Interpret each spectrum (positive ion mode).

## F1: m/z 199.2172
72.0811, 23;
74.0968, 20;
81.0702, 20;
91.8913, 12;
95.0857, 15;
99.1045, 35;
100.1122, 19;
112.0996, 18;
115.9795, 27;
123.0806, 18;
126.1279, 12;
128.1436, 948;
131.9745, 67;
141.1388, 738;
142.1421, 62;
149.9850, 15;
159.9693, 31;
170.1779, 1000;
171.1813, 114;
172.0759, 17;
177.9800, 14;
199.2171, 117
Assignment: Fragments with one fitting formula: 141.1388 C8H17N2+, 128.1436 C8H18N+. Candidate ion formulas, none certain: C12H27N2+ (score 0.74, explains 70%). The first would be C12H26N2 as [M+H]+. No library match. Retention time: 6.3 min.

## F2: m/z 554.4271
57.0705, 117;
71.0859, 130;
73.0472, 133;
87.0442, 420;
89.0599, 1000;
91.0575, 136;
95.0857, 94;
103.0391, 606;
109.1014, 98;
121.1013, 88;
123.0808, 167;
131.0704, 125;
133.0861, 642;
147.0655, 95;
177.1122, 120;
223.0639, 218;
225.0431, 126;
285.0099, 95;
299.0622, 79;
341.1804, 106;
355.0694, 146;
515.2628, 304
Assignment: Ion formula probably C28H60NO9+. Retention time: 6.4 min.

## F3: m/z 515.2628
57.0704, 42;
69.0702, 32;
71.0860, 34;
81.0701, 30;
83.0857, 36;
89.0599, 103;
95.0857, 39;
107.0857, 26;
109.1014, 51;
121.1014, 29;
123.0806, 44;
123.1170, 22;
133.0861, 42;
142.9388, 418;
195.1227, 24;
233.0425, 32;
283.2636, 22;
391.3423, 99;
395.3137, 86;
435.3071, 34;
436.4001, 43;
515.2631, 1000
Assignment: Fragments with one fitting formula: 133.0861 C6H13O3+, 123.0806 C8H11O+, 109.1014 C8H13+, 95.0857 C7H11+, 89.0599 C4H9O2+, 83.0857 C6H11+, 71.0860 C5H11+, 57.0704 C4H9+. Commonly read as 89.0599 (polyethylene glycol unit), though other structures fit. No formula scored well. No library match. Retention time: 6.4 min.

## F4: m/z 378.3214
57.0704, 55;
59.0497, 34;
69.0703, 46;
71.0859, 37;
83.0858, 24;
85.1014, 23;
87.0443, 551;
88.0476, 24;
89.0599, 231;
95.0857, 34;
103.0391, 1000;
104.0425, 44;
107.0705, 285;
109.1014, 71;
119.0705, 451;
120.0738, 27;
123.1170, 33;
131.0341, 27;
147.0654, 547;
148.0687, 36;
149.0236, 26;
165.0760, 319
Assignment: Fragments with one fitting formula: 165.0760 C6H13O5+, 147.0654 C6H11O4+, 119.0705 C5H11O3+, 109.1014 C8H13+, 107.0705 C4H11O3+, 103.0391 C4H7O3+, 89.0599 C4H9O2+, 87.0443 C4H7O2+. Commonly read as 89.0599 (polyethylene glycol unit), though other structures fit. Candidate ion formulas, none certain: C20H44NO5+ (score 0.79, explains 92%). The first would be C20H40O5 as [M+NH4]+. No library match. Retention time: 6.4 min.

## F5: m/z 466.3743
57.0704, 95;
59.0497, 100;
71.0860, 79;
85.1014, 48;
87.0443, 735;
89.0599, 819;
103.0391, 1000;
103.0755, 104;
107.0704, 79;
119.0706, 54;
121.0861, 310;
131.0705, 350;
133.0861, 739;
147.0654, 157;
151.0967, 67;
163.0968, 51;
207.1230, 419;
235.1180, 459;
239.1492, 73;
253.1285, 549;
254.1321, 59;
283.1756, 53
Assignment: Ion C24H52NO7+, likely [M+NH4]+ of C24H48O7; structure open. Retention time: 6.4 min.

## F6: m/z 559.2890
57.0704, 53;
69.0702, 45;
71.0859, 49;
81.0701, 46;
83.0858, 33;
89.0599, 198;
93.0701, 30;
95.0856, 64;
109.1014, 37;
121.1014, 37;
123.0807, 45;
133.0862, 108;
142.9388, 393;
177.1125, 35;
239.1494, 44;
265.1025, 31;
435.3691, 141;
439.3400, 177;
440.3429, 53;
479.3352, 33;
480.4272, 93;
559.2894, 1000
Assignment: Fragments with one fitting formula: 133.0862 C6H13O3+, 123.0807 C8H11O+, 95.0856 C7H11+, 89.0599 C4H9O2+, 81.0701 C6H9+, 71.0859 C5H11+, 69.0702 C5H9+, 57.0704 C4H9+. Commonly read as 133.0862 (polyethylene glycol unit), 89.0599 (polyethylene glycol unit), though other structures fit. No formula scored well. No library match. Retention time: 6.4 min.

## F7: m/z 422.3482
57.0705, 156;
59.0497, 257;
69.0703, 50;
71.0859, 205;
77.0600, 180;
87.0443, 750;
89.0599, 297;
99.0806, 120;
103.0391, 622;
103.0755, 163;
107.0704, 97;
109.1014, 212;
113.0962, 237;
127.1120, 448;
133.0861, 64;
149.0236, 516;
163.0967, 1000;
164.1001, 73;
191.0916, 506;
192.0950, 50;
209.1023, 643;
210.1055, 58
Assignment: Ion C22H48NO6+, likely [M+NH4]+ of C22H44O6; structure open. Retention time: 6.4 min.

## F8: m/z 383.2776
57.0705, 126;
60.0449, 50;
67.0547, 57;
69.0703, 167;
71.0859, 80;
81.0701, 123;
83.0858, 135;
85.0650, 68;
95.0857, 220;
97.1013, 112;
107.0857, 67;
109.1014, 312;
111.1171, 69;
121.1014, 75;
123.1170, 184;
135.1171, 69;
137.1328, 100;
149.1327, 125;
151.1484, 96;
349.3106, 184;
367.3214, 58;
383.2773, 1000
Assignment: Fragments with one fitting formula: 149.1327 C11H17+, 123.1170 C9H15+, 109.1014 C8H13+, 95.0857 C7H11+, 83.0858 C6H11+, 81.0701 C6H9+, 69.0703 C5H9+, 57.0705 C4H9+. No formula scored well. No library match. Retention time: 6.4 min.

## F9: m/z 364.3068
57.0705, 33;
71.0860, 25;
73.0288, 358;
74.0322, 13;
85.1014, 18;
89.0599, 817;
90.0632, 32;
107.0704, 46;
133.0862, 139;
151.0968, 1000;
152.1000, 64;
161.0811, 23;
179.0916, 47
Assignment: Likely 2-[2-(2-dodecoxyethoxy)ethoxy]ethyl formate, CCCCCCCCCCCCOCCOCCOCCOC=O or a close isomer (C19H38O5, [M+NH4]+). Class: Carboxylic acids and derivatives. Retention time: 6.4 min.
Possible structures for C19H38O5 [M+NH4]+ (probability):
  2-[2-(2-dodecoxyethoxy)ethoxy]ethyl formate, CCCCCCCCCCCCOCCOCCOCCOC=O: 70%
  not listed: 30%

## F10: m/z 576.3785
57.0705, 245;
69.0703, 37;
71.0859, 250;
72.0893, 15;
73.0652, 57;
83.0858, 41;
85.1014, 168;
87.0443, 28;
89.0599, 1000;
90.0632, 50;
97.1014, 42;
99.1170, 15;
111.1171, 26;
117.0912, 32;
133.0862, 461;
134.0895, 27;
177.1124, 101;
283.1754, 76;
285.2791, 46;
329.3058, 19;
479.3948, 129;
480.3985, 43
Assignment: Tentatively CCCCCCCCCCCCCCOCCOCCOCCOCCOCCOCCOS(=O)(=O)O or a related isomer (C26H54O10S, [M+NH4]+). Class: Organic sulfuric acids and derivatives. Retention time: 6.4 min.
Possible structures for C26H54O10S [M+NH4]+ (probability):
  CCCCCCCCCCCCCCOCCOCCOCCOCCOCCOCCOS(=O)(=O)O: 58%
  not listed: 42%

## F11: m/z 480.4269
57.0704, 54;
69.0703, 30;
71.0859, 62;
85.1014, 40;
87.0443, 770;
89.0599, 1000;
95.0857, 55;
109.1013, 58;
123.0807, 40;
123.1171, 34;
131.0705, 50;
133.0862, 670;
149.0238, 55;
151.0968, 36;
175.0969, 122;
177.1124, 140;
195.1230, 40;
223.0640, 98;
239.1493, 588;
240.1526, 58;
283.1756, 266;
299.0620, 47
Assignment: Ion formula probably C26H58NO6+. This spectrum alone may not be enough to confirm it. Retention time: 6.4 min.
Possible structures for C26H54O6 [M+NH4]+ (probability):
  CCCCCCCCCCCCCOCC(C)OCC(C)OCC(C)OCCOCCO: 19%
  CCCCCCCCCCCCCCOCC(C)OCC(C)OCCOCCOCCO: 3%
  not listed: 78%

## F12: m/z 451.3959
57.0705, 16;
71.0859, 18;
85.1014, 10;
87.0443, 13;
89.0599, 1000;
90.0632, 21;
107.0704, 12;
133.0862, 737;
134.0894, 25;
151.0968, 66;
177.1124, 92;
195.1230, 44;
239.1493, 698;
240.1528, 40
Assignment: Fragments with one fitting formula: 151.0968 C6H15O4+, 133.0862 C6H13O3+, 89.0599 C4H9O2+. Commonly read as 133.0862 (polyethylene glycol unit), 89.0599 (polyethylene glycol unit), though other structures fit. No formula scored well. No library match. Retention time: 6.5 min.

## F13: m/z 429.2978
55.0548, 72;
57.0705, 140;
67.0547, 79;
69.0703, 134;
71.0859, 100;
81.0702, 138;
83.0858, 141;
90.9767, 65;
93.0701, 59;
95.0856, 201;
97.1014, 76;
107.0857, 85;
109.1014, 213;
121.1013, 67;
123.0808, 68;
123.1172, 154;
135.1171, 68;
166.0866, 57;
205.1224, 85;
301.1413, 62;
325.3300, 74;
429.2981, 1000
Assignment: Fragments with one fitting formula: 123.1172 C9H15+, 109.1014 C8H13+, 95.0856 C7H11+, 83.0858 C6H11+, 81.0702 C6H9+, 71.0859 C5H11+, 69.0703 C5H9+, 57.0705 C4H9+. Candidate ion formulas, none certain: C25H42NaO4+ (score 0.35, explains 92%). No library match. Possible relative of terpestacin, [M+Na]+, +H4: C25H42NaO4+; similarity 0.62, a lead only. Retention time: 6.5 min.

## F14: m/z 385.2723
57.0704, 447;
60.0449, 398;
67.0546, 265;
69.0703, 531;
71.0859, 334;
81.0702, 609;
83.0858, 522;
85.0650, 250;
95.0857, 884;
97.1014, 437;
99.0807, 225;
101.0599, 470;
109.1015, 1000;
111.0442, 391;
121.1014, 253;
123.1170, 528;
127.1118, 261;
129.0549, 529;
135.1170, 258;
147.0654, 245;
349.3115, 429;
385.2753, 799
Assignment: Fragments with one fitting formula: 129.0549 C6H9O3+, 123.1170 C9H15+, 109.1015 C8H13+, 101.0599 C5H9O2+, 95.0857 C7H11+, 83.0858 C6H11+, 81.0702 C6H9+, 69.0703 C5H9+. No formula scored well. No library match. Retention time: 6.5 min.

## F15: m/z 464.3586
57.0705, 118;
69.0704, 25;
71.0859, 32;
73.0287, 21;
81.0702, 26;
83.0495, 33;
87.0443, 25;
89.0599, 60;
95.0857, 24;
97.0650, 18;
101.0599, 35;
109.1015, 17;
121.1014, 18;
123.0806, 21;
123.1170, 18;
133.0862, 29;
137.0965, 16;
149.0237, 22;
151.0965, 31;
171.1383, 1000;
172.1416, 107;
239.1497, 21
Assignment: [M+NH4]+ of C24H46O7, probably Tetraethylene glycol di(2-ethylhexanoate), CCCCC(CC)C(=O)OCCOCCOCCOCCOC(=O)C(CC)CCCC. Retention time: 6.5 min.
Possible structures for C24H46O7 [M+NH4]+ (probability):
  Tetraethylene glycol di(2-ethylhexanoate), CCCCC(CC)C(=O)OCCOCCOCCOCCOC(=O)C(CC)CCCC: 72%
  not listed: 28%

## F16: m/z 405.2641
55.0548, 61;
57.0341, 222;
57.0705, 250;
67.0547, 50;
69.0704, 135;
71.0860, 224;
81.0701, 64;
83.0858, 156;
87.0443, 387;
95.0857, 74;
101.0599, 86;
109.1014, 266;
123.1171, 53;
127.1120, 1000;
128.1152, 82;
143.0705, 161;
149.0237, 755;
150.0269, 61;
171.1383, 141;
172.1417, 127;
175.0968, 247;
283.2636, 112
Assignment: Ion C24H37O5+, likely [M+H]+ of C24H36O5; structure open. Class: Benzene and substituted derivatives. Retention time: 6.5 min.

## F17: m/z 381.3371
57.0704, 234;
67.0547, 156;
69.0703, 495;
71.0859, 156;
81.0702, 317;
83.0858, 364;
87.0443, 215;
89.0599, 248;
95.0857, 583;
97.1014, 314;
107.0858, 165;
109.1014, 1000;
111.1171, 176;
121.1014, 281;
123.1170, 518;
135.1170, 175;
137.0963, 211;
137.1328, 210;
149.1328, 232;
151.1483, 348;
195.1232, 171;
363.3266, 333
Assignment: Precursor loses H2O to 363.3266. Fragments with one fitting formula: 151.1483 C11H19+, 123.1170 C9H15+, 109.1014 C8H13+, 97.1014 C7H13+, 95.0857 C7H11+, 83.0858 C6H11+, 81.0702 C6H9+, 69.0703 C5H9+. No formula scored well. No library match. Retention time: 6.5 min.

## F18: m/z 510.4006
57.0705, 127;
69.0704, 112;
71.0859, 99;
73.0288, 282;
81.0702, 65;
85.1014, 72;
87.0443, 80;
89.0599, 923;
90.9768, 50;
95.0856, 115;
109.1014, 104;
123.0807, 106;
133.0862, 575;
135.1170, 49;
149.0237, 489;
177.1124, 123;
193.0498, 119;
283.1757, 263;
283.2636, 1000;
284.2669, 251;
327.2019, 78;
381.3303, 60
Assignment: Ion formula probably C26H56NO8+. This spectrum alone may not be enough to confirm it. Retention time: 6.6 min.
Possible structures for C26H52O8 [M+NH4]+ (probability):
  CCCCCCCCCCCCCC(=O)OCCOCCOCCOCCOCCOCCO: 52%
  not listed: 48%

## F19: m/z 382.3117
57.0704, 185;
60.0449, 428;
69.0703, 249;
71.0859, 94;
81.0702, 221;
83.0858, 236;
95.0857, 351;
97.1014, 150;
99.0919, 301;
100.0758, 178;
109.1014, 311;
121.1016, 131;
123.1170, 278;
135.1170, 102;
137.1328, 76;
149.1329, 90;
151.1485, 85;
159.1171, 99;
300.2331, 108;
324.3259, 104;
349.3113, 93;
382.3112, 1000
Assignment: Tentatively the lipid FA 22:6 amide of pyrrolidine (C26H39NO, [M+H]+). A better scan would help confirm this. Retention time: 6.6 min.

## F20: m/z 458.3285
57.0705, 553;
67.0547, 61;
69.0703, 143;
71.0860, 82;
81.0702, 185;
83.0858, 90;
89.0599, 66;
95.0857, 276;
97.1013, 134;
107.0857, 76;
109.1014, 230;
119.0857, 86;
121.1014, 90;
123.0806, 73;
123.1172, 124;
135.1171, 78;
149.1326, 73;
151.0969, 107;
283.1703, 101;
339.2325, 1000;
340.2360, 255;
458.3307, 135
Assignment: Ion formula probably C28H44NO4+. Retention time: 6.6 min.

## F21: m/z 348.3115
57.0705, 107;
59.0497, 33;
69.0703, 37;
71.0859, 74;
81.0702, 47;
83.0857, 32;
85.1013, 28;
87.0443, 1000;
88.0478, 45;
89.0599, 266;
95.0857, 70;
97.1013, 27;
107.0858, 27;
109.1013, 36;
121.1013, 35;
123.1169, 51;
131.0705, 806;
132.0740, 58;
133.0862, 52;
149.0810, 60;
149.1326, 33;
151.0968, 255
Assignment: Ion formula probably C19H42NO4+. Retention time: 6.6 min.
Possible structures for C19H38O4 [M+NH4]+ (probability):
  2-(2-tridecoxyethoxy)ethyl acetate, CCCCCCCCCCCCCOCCOCCOC(C)=O: 19%
  not listed: 81%

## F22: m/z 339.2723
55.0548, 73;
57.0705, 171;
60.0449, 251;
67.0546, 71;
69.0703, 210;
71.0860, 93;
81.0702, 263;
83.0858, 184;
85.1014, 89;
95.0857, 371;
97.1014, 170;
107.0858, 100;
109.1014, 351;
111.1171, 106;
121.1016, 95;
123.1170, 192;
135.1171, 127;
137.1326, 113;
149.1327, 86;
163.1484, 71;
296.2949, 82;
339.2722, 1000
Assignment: Fragments with one fitting formula: 123.1170 C9H15+, 109.1014 C8H13+, 95.0857 C7H11+, 83.0858 C6H11+, 81.0702 C6H9+, 69.0703 C5H9+, 60.0449 C2H6NO+, 57.0705 C4H9+. No formula scored well. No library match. Retention time: 6.7 min.

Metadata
Species: Mus musculus
Instrument: Q Exactive
Method: C18 positive mode DDA Q Exactive
Material: feces
Study: Maternal Infant Mouse Antibiotics
Repository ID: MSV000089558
